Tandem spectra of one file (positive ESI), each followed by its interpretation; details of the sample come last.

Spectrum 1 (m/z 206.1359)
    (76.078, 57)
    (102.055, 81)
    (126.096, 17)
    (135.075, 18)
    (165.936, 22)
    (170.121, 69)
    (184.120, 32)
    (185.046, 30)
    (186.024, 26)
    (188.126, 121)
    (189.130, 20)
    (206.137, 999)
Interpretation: The ion is C9H20NO4+. A better scan would help confirm this. Observed at 406 s.

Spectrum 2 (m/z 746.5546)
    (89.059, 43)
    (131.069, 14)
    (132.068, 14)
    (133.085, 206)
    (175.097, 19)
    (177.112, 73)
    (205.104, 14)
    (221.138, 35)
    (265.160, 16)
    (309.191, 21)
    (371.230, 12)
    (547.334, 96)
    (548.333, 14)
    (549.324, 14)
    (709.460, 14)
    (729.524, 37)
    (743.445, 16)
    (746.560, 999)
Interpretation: Ion C37H80NO13+, likely [M+NH4]+ of C37H76O13; structure open. Class: Organooxygen compounds. (p = 0.71). Observed at 410 s.
Chance of each structure for C37H76O13 [M+NH4]+: CCCCCCCCCCCCCOCCOCCOCCOCCOCCOCCOCCOCCOCCOCCOCCOCCO: 0.09; CCCCCCCCCCCC(C)OCCOCCOCCOCCOCCOCCOCCOCCOCCOCCOCCOCCO (in silico): 0.06; not listed: 0.85
Assigned peaks: 89.059 = C4H9O2+; 131.069 = C6H11O3+; 133.085 = C6H13O3+; 175.097 = C8H15O4+; 177.112 = C8H17O4+; 205.104 = C9H17O5+; 221.138 = C10H21O5+; 265.160 = C19H21O+; 309.191 = C14H29O7+; 547.334 = C24H51O13+ (loss of C13H29N); 548.333 = C23H50NO13+ (loss of C14H30); 746.560 = C37H80NO13+ (precursor)

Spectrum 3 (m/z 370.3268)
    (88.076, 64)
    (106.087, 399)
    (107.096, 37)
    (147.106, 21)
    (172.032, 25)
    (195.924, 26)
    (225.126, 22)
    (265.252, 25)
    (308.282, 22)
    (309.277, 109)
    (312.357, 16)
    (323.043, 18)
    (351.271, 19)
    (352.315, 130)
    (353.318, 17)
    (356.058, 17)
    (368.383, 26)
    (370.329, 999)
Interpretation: Probably FA 18:1 amide of diethanolamine, C22H43NO3, as [M+H]+. A better scan would help confirm this. (p = 0.76). Observed at 410 s.
Assigned peaks: 88.076 = C4H10NO+; 106.087 = C4H12NO2+; 265.252 = C18H33O+ (loss of C4H11NO2); 309.277 = C20H37O2+ (loss of C2H7NO); 370.329 = C22H44NO3+ (precursor)

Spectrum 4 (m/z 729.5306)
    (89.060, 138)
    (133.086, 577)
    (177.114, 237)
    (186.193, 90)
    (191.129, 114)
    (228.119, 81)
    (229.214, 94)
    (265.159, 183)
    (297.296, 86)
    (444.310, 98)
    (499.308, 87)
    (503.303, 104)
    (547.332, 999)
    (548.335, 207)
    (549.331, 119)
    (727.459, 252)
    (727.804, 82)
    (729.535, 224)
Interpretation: Ion C37H77O13+, likely [M+H]+ of C37H76O13; structure open. Class: Organooxygen compounds. A better scan would help confirm this. (p = 0.77). Observed at 411 s.
Chance of each structure for C37H76O13 [M+H]+: CCCCCCCCCCCC(C)OCCOCCOCCOCCOCCOCCOCCOCCOCCOCCOCCOCCO (in silico): 0.09; CCCCCCCCCCCCCOCCOCCOCCOCCOCCOCCOCCOCCOCCOCCOCCOCCO: 0.06; CCCCCCCC(CCCCC)OCCOCCOCCOCCOCCOCCOCCOCCOCCOCCOCCOCCO: 0.03; not listed: 0.82
Assigned peaks: 89.060 = C4H9O2+; 133.086 = C6H13O3+; 191.129 = C9H19O4+; 229.214 = C14H29O2+; 265.159 = C19H21O+; 499.308 = C23H47O11+; 503.303 = C22H47O12+; 547.332 = C24H51O13+ (loss of C13H26); 729.535 = C37H77O13+ (precursor)

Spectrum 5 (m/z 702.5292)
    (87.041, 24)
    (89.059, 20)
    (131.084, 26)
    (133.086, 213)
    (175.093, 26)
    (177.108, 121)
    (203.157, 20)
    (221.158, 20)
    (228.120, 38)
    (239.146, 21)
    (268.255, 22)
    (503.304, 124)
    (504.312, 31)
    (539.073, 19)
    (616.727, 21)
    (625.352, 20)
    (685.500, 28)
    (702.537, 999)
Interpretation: Ion C35H76NO12+, likely [M+NH4]+ of C35H72O12; structure open. A better scan would help confirm this. (p = 0.77). Observed at 412 s.
Assigned peaks: 89.059 = C4H9O2+; 131.084 = C10H11+; 133.086 = C6H13O3+; 503.304 = C22H47O12+ (loss of C13H29N); 702.537 = C35H76NO12+ (precursor)

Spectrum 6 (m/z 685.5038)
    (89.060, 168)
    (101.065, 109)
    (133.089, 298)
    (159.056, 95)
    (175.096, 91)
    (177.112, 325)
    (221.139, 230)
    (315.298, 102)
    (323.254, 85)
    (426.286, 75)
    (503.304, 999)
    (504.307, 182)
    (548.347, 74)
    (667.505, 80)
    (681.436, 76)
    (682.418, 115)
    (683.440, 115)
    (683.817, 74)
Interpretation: Tentative composition C35H73O12+. Another ion of the same compound would help confirm this. (p = 0.58). Observed at 413 s.
Assigned peaks: 89.060 = C4H9O2+; 175.096 = C8H15O4+; 177.112 = C8H17O4+; 221.139 = C10H21O5+; 323.254 = C20H35O3+; 503.304 = C22H47O12+ (loss of C13H26); 667.505 = C35H71O11+ (loss of H2O)

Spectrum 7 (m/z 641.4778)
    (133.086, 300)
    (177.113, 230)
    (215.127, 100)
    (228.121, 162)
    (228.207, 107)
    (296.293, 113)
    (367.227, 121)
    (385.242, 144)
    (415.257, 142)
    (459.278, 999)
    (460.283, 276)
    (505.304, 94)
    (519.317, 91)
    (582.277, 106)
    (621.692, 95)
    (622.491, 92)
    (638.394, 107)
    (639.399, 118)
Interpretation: Ion C33H69O11+, likely [M+H]+ of C33H68O11; structure open. Class: Organooxygen compounds. A better scan would help confirm this. (p = 0.88). Observed at 414 s.
Chance of each structure for C33H68O11 [M+H]+: CCCCCCCCCCCC(C)OCCOCCOCCOCCOCCOCCOCCOCCOCCOCCO: 0.19; C13-Alcohol-10-ethoxylate, CCCCCCCCCCCCCOCCOCCOCCOCCOCCOCCOCCOCCOCCOCCO: 0.04; not listed: 0.77
Assigned peaks: 133.086 = C6H13O3+; 177.113 = C8H17O4+; 215.127 = C11H19O4+; 385.242 = C17H37O9+; 415.257 = C18H39O10+; 459.278 = C20H43O11+ (loss of C13H26)

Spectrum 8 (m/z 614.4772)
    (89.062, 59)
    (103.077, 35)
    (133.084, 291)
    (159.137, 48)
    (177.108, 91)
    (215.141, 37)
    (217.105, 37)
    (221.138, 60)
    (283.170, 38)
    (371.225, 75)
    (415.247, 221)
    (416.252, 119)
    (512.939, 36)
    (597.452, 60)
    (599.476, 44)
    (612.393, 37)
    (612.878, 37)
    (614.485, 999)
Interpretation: Precursor loses NH3 to 597.452. No formula scored well. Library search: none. Observed at 415 s.

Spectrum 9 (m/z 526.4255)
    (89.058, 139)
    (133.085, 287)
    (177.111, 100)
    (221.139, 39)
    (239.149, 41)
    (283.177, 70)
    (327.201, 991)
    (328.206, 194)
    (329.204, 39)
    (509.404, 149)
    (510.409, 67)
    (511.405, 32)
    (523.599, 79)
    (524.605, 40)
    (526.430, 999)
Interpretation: Ion C27H60NO8+, likely [M+NH4]+ of C27H56O8; structure open. Class: Organooxygen compounds. A better scan would help confirm this. (p = 0.80). Observed at 415 s.
Assigned peaks: 239.149 = C10H23O6+; 283.177 = C12H27O7+; 327.201 = C14H31O8+ (loss of C13H29N); 509.404 = C27H57O8+ (loss of NH3); 526.430 = C27H60NO8+ (precursor)

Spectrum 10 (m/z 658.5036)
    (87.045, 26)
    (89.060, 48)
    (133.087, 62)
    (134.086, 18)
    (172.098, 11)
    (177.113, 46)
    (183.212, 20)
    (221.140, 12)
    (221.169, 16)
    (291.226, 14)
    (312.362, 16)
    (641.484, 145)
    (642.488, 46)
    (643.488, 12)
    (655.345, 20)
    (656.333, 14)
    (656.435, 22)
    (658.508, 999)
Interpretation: Tentative composition C33H72NO11+. A better scan would help confirm this. (p = 0.69). Observed at 418 s.
Chance of each structure for C33H68O11 [M+NH4]+: C13-Alcohol-10-ethoxylate, CCCCCCCCCCCCCOCCOCCOCCOCCOCCOCCOCCOCCOCCOCCO: 0.19; CCCCCCCOCCOCCOCCOCCOCC(O)COCCOCCOCCOCCOCCCCCCC: 0.03; not listed: 0.78
Assigned peaks: 87.045 = C4H7O2+; 89.060 = C4H9O2+; 133.087 = C6H13O3+; 172.098 = C8H14NO3+; 177.113 = C8H17O4+; 183.212 = C13H27+; 221.140 = C10H21O5+; 312.362 = C21H46N+; 641.484 = C33H69O11+ (loss of NH3); 658.508 = C33H72NO11+ (precursor)

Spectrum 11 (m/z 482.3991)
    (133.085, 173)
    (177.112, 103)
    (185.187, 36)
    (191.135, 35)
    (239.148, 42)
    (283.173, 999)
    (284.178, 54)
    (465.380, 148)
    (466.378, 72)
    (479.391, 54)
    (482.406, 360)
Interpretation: Ion C25H56NO7+, likely [M+NH4]+ of C25H52O7; structure open. A better scan would help confirm this. (p = 0.79). Observed at 418 s.
Chance of each structure for C25H52O7 [M+NH4]+: CCCCCCCCCCCCCOCCOCCOCCOCCOCCOCCO: 0.18; CCCCCCCCCCCC(C)OCCOCCOCCOCCOCCOCCO (in silico): 0.08; not listed: 0.74
Assigned peaks: 239.148 = C10H23O6+; 283.173 = C12H27O7+ (loss of C13H29N); 465.380 = C25H53O7+ (loss of NH3); 466.378 = C24H52NO7+ (loss of CH4); 482.406 = C25H56NO7+ (precursor)

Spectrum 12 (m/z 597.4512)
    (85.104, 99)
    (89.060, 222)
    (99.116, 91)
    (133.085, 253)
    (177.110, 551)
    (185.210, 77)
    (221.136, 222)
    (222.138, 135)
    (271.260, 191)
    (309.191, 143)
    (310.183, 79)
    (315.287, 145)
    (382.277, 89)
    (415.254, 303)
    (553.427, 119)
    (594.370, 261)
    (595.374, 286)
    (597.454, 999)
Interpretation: Tentative composition C31H65O10+. A better scan would help confirm this. (p = 0.74). Observed at 420 s.
Chance of each structure for C31H64O10 [M+H]+: CCCCCCCC(CCCCC)OCCOCCOCCOCCOCCOCCOCCOCCOCCO: 0.09; CCCCCCCCCCCCCOCCOCCOCCOCCOCCOCCOCCOCCOCCO: 0.09; not listed: 0.82
Assigned peaks: 89.060 = C4H9O2+; 99.116 = C7H15+; 133.085 = C6H13O3+; 177.110 = C8H17O4+; 221.136 = C10H21O5+; 271.260 = C17H35O2+; 309.191 = C14H29O7+; 315.287 = C19H39O3+; 415.254 = C18H39O10+ (loss of C13H26); 553.427 = C29H61O9+ (loss of C2H4O); 597.454 = C31H65O10+ (precursor)

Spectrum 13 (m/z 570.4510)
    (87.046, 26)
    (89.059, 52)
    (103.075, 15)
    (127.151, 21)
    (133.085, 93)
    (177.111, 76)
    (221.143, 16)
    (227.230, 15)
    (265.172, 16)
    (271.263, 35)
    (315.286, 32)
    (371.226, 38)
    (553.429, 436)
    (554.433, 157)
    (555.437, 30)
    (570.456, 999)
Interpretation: Tentative composition C36H60NO4+. A better scan would help confirm this. (p = 0.74). Observed at 420 s.
Assigned peaks: 87.046 = C4H7O2+; 271.263 = C17H35O2+; 315.286 = C19H39O3+; 553.429 = C36H57O4+ (loss of NH3); 570.456 = C36H60NO4+ (precursor)

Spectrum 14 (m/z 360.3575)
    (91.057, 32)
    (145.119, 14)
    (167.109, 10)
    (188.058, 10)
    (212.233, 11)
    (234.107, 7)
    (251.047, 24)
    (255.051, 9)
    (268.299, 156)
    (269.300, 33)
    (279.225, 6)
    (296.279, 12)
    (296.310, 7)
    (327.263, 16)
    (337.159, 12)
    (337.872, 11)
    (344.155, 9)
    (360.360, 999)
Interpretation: [M]+ of C25H46N; probably Cetalkonium, CCCCCCCCCCCCCCCC[N+](C)(C)Cc1ccccc1 or a near isomer. Class: Benzene and substituted derivatives. A better scan would help confirm this. (p = 0.77). Observed at 421 s.
Chance of each structure: Cetalkonium, CCCCCCCCCCCCCCCC[N+](C)(C)Cc1ccccc1 as [M]+: 0.28; N-benzyloctadecan-1-amine, CCCCCCCCCCCCCCCCCCNCc1ccccc1 as [M+H]+: 0.03; not listed: 0.69
Assigned peaks: 268.299 = C18H38N+ (loss of C7H8); 360.360 = C25H46N+ (precursor)

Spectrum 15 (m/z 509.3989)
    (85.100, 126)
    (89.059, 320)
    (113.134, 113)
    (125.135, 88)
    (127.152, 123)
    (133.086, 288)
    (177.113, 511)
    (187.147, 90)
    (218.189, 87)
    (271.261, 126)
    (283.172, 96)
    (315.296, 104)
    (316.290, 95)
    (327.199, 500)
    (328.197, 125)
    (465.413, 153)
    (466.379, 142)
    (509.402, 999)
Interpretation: Tentative composition C34H53O3+. A better scan would help confirm this. Observed at 422 s.

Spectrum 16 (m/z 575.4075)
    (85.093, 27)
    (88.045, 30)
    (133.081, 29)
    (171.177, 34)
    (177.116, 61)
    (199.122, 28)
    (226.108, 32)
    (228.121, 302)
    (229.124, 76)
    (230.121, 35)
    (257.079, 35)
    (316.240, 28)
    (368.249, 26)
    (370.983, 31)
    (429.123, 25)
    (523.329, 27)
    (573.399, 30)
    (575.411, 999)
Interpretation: Tentative composition C29H60NaO9+. Another ion of the same compound would help confirm this. Observed at 422 s.

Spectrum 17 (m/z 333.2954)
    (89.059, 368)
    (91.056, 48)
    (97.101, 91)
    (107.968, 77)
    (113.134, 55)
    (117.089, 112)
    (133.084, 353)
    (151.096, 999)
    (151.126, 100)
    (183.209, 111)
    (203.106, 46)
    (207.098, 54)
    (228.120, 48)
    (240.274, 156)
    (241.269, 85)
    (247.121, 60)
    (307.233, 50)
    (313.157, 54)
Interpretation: Ion C19H41O4+, likely [M+H]+ of C19H40O4; structure open. Class: Organooxygen compounds. A better scan would help confirm this. (p = 0.88). Observed at 425 s.
Chance of each structure for C19H40O4 [M+H]+: 2-[2-(2-tridecoxyethoxy)ethoxy]ethanol, CCCCCCCCCCCCCOCCOCCOCCO: 0.32; not listed: 0.68
Assigned peaks: 91.056 = C7H7+; 97.101 = C7H13+; 113.134 = C8H17+; 117.089 = C6H13O2+; 151.096 = C6H15O4+ (loss of C13H26); 183.209 = C13H27+ (loss of C6H14O4)

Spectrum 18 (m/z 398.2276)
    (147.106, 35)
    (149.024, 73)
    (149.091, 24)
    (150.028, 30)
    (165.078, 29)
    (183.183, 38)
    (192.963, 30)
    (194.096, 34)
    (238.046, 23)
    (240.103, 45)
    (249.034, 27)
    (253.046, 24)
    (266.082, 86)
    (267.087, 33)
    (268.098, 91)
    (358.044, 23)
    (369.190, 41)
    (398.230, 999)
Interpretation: Tentatively Diethylamino hydroxybenzoyl hexyl benzoate, CCCCCCOC(=O)c1ccccc1C(=O)c1ccc(N(CC)CC)cc1O (C24H31NO4, [M+H]+). A better scan would help confirm this. (p = 0.55). Observed at 429 s.
Chance of each structure for C24H31NO4 [M+H]+: Diethylamino hydroxybenzoyl hexyl benzoate, CCCCCCOC(=O)c1ccccc1C(=O)c1ccc(N(CC)CC)cc1O: 0.55; hexyl 2-[5-(diethylamino)-2-hydroxybenzoyl]benzoate, CCCCCCOC(=O)c1ccccc1C(=O)c1cc(N(CC)CC)ccc1O: 0.05; not listed: 0.40
Assigned peaks: 149.024 = C8H5O3+; 194.096 = C14H12N+; 240.103 = C15H14NO2+ (loss of C9H18O2); 268.098 = C16H14NO3+ (loss of C8H18O); 398.230 = C24H32NO4+ (precursor)

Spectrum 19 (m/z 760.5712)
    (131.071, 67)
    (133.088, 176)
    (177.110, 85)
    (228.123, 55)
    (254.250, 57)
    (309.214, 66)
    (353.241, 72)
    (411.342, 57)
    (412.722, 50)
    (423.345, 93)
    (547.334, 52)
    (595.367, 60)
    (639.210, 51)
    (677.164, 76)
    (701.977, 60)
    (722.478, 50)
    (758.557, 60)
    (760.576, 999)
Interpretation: Tentative composition C38H82NO13+. A better scan would help confirm this. Observed at 431 s.

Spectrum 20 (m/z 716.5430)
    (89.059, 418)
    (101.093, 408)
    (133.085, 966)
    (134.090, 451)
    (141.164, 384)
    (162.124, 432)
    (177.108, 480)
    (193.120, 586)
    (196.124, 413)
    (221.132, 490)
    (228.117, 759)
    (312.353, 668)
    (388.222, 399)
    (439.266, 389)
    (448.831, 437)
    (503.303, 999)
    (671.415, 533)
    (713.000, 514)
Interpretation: Tentative composition C36H78NO12+. A better scan would help confirm this. (p = 0.70). Observed at 432 s.
Assigned peaks: 89.059 = C4H9O2+; 133.085 = C6H13O3+; 141.164 = C10H21+; 193.120 = C12H17O2+; 221.132 = C17H17+; 503.303 = C22H47O12+

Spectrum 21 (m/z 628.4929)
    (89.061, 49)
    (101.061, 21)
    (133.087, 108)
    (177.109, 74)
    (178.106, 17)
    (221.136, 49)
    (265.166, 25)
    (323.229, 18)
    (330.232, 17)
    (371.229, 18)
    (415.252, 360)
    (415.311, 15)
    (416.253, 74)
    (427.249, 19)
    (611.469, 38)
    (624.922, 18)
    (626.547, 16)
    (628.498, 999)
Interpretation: Ion C32H70NO10+, likely [M+NH4]+ of C32H66O10; structure open. A better scan would help confirm this. (p = 0.83). Observed at 433 s.
Chance of each structure for C32H66O10 [M+NH4]+: CCCCCCCCCCCCCCOCCOCCOCCOCCOCCOCCOCCOCCOCCO: 0.31; CCCCCCCCCCCCC(C)OCCOCCOCCOCCOCCOCCOCCOCCOCCO (in silico): 0.03; not listed: 0.66
Assigned peaks: 89.061 = C4H9O2+; 101.061 = C5H9O2+; 133.087 = C6H13O3+; 178.106 = C7H16NO4+; 221.136 = C10H21O5+; 265.166 = C12H25O6+; 371.229 = C16H35O9+; 415.252 = C18H39O10+; 611.469 = C32H67O10+ (loss of NH3); 628.498 = C32H70NO10+ (precursor)

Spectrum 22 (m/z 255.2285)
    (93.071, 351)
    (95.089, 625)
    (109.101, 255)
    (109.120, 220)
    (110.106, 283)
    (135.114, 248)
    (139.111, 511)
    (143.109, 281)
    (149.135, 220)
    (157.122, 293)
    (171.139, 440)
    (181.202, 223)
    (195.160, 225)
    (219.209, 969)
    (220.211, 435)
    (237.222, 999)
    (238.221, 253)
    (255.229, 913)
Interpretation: The ion is C16H31O2+. A better scan would help confirm this. Observed at 435 s.

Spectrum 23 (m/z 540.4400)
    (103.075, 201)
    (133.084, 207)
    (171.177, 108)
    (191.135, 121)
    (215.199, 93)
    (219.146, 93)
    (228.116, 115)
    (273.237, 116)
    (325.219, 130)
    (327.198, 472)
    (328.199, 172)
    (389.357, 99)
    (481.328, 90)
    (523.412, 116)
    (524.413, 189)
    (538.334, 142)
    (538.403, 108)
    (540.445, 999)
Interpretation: Tentative composition C28H62NO8+. A better scan would help confirm this. Observed at 438 s.

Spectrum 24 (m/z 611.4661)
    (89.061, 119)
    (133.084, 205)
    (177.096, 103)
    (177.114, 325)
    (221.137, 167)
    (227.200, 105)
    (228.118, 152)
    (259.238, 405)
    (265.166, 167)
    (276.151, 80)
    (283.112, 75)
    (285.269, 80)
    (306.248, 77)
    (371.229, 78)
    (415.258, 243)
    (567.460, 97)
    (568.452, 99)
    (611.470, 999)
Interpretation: Tentative composition C32H67O10+. A better scan would help confirm this. Observed at 439 s.

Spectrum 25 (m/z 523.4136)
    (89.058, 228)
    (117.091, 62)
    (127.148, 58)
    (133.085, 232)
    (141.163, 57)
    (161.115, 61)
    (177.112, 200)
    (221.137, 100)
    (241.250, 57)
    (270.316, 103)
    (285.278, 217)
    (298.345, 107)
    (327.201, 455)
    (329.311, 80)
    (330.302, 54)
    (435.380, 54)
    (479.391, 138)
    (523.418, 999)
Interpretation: Ion C28H59O8+, likely [M+H]+ of C28H58O8; structure open. Class: Organooxygen compounds. A better scan would help confirm this. (p = 0.86). Observed at 442 s.
Chance of each structure for C28H58O8 [M+H]+: CCCCCCCCCCCCCCOCCOCCOCCOCCOCCOCCOCCO: 0.36; not listed: 0.64
Assigned peaks: 117.091 = C6H13O2+; 127.148 = C9H19+; 141.163 = C10H21+; 161.115 = C8H17O3+; 241.250 = C16H33O+; 285.278 = C18H37O2+; 327.201 = C14H31O8+ (loss of C14H28); 479.391 = C26H55O7+ (loss of C2H4O); 523.418 = C28H59O8+ (precursor)

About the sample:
Organism: Homo sapiens
Instrument: maXis
Preparation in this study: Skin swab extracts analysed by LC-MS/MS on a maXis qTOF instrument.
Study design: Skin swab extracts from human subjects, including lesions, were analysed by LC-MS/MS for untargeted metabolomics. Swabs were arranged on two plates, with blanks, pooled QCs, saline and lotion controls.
Sample metadata: material: skin swab extract
Study: skin swabs
